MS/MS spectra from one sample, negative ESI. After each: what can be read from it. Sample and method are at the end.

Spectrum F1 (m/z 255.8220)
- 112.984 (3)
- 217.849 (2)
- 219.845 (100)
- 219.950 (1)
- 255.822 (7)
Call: Likely inorganic or metal-containing ion. This scan alone may not settle the call. (p = 0.78). Eluted at 19.2 min. CE 25.

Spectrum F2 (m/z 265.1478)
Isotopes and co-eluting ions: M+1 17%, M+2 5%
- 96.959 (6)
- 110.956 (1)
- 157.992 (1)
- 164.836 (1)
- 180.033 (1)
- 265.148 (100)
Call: Best ion formula, uncertain: C12H25O4S-. Eluted at 19.2 min. CE 25.

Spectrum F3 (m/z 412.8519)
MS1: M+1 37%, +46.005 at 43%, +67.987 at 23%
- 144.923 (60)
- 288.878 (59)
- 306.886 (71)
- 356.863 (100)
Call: Likely inorganic or metal-containing ion. (p = 0.80). Eluted at 19.2 min. CE 25.

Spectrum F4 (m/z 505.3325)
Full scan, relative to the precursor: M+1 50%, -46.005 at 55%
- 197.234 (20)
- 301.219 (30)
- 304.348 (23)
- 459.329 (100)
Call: Best ion formula, uncertain: C33H45O4-. This scan alone may not settle the call. Eluted at 19.2 min. CE 25.

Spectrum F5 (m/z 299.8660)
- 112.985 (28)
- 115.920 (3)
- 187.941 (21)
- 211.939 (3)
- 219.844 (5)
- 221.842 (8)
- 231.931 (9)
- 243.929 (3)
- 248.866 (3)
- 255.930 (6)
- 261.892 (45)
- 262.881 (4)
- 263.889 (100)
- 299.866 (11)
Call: Likely inorganic or metal-containing ion. (p = 0.80). Eluted at 19.2 min. CE 25.

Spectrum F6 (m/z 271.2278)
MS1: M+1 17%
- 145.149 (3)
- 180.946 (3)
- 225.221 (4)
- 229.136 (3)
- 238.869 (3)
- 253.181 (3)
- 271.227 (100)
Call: Composition C16H31O3-; not identified further. Eluted at 19.3 min. CE 25.

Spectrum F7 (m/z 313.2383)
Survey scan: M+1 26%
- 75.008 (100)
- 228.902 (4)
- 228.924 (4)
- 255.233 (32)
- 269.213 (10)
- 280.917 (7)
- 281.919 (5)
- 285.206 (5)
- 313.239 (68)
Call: Ion C18H33O4-, likely [M-H]- of C18H34O4; structure open. Eluted at 19.3 min. CE 25.

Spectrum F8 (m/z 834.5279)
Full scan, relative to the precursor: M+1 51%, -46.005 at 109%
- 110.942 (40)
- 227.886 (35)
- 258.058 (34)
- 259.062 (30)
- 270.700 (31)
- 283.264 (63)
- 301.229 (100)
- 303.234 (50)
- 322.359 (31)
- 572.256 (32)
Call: Best ion formula, uncertain: C46H77NO10P-. This scan alone may not settle the call. Eluted at 19.3 min. CE 25.

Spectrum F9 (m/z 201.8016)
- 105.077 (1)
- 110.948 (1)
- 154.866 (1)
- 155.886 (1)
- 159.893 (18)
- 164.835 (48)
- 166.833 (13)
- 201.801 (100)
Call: Likely inorganic or metal-containing ion. (p = 0.80). Eluted at 19.3 min. CE 25.

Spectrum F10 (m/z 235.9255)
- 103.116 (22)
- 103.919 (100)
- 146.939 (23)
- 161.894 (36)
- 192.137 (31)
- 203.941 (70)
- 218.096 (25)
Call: Likely inorganic or metal-containing ion. (p = 0.80) The spectrum may be mixed. Eluted at 19.3 min. CE 25.

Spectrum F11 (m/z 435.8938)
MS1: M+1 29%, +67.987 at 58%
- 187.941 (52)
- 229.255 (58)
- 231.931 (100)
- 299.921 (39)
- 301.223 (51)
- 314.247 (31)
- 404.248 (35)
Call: Likely inorganic or metal-containing ion. (p = 0.80). Eluted at 19.3 min. CE 25.

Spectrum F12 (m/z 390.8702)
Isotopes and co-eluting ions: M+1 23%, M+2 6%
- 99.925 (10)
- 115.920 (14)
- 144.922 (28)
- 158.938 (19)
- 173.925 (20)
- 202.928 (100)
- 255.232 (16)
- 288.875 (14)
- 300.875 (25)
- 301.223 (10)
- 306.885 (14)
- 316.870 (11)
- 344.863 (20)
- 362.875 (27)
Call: Likely inorganic or metal-containing ion. (p = 0.80). Eluted at 19.3 min. CE 25.

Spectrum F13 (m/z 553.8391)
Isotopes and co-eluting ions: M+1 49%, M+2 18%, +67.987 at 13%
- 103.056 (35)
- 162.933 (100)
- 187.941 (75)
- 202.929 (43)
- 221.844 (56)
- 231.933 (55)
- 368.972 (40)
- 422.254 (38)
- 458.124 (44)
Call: Likely inorganic or metal-containing ion. (p = 0.65). Eluted at 19.3 min. CE 25.

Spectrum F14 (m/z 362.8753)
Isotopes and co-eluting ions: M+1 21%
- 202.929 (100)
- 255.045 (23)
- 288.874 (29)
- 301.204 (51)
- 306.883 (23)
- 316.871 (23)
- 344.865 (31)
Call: Likely inorganic or metal-containing ion. (p = 0.65). Eluted at 19.3 min. CE 25.

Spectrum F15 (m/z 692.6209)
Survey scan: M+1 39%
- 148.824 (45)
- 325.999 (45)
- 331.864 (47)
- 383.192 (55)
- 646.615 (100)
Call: Best ion formula, uncertain: C43H82NO5-. Much of the strong signal is not assigned to this ion. Eluted at 19.3 min. CE 25.

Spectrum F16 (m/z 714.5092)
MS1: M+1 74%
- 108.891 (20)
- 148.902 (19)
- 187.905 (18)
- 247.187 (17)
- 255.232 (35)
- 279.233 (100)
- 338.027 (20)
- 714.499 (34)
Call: Ion C39H73NO8P-, likely [M-H]- of C39H74NO8P; structure open. Likely class: Glycerophospholipids. (p = 0.80). Eluted at 19.3 min. CE 25.
Assigned peaks: m/z 255.232 C16H31O2- | m/z 279.233 C18H31O2- | m/z 714.499 C39H73NO8P- (precursor)

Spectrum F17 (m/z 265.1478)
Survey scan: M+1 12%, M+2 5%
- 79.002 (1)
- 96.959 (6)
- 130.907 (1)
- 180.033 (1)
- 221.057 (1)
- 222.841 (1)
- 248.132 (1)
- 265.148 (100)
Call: [M-H]- of C12H26O4S; probably Dodecyl sulfate, CCCCCCCCCCCCOS(=O)(=O)O or a near isomer. This scan alone may not settle the call. (p = 0.79). Eluted at 19.3 min. CE 25.
Assigned peaks: m/z 96.959 HO4S- | m/z 265.148 C12H25O4S- (precursor)
Chance of each structure for C12H26O4S [M-H]-: 0.79 Dodecyl sulfate, CCCCCCCCCCCCOS(=O)(=O)O | 0.21 not listed

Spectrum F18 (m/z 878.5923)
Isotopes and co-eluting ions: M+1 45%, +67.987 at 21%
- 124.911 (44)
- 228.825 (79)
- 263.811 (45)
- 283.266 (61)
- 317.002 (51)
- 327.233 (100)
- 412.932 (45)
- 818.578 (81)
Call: Probably PC 40:6, C48H84NO8P, as [M+HCOO]-. Eluted at 19.4 min. CE 25.

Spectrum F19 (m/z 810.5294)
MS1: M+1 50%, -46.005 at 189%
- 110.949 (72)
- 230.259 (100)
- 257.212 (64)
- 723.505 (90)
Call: Composition C44H77NO10P-; not identified further. Much of the strong signal is not assigned to this ion. Eluted at 19.4 min. CE 25.

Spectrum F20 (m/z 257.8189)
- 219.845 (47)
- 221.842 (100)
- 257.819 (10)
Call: Likely inorganic or metal-containing ion. (p = 0.80). Eluted at 19.4 min. CE 25.

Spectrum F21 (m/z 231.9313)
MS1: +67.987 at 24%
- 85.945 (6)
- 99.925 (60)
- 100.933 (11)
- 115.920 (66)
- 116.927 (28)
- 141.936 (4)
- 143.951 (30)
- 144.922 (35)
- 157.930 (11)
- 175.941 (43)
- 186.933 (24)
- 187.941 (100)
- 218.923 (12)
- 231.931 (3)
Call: Likely inorganic or metal-containing ion. (p = 0.80). Eluted at 19.4 min. CE 25.

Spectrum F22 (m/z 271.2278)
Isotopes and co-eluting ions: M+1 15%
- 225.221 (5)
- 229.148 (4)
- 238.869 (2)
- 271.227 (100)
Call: Composition C16H31O3-; not identified further. Eluted at 19.4 min. CE 25.

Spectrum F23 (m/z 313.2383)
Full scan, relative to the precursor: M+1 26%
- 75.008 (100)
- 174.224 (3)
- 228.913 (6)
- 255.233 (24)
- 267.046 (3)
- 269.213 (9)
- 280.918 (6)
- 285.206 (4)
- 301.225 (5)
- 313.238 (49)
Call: Ion C18H33O4-, likely [M-H]- of C18H34O4; structure open. Eluted at 19.4 min. CE 25.

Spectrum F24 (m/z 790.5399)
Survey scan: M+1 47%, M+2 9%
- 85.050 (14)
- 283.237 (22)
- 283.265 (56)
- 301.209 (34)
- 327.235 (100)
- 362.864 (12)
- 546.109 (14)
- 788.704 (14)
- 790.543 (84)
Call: Composition C45H77NO8P-; not identified further. Eluted at 19.4 min. CE 25.

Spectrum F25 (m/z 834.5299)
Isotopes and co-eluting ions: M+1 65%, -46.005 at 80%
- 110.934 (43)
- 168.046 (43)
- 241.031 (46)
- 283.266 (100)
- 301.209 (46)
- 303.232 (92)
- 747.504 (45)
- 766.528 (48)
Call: Best ion formula, uncertain: C46H77NO10P-. Eluted at 19.4 min. CE 25.

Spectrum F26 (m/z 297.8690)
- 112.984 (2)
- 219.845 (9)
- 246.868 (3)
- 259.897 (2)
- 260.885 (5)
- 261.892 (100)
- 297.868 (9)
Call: Likely inorganic or metal-containing ion. (p = 0.80). Eluted at 19.4 min. CE 25.

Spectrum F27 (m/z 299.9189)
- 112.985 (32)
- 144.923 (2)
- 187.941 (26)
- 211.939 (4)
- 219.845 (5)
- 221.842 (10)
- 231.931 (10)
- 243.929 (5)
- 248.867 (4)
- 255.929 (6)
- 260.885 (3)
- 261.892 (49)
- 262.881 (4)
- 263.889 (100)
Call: Likely inorganic or metal-containing ion. (p = 0.80) The spectrum may be mixed. Eluted at 19.4 min. CE 25.

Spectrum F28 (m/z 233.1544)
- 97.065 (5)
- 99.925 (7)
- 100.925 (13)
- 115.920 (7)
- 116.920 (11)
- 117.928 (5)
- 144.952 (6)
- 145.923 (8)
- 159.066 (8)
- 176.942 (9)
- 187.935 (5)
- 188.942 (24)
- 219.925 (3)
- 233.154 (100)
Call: Likely inorganic or metal-containing ion. (p = 0.80) The spectrum may be mixed. Eluted at 19.4 min. CE 25.

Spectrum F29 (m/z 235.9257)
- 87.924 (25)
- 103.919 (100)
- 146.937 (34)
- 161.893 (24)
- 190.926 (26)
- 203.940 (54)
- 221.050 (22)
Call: Likely inorganic or metal-containing ion. (p = 0.80) The spectrum may be mixed. Eluted at 19.4 min. CE 25.

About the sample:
Organism: Mus musculus
Instrument: Thermo Q Exactive Plus Orbitrap
Sample: method: negative mode, reversed phase C18; genotype: wild type; treatment: 24 h fasting, no NAC; material: liver; chromatography: Reversed phase; ACQUITY UPLC CSH C18 (100 x 2.1mm,1.7um)
Data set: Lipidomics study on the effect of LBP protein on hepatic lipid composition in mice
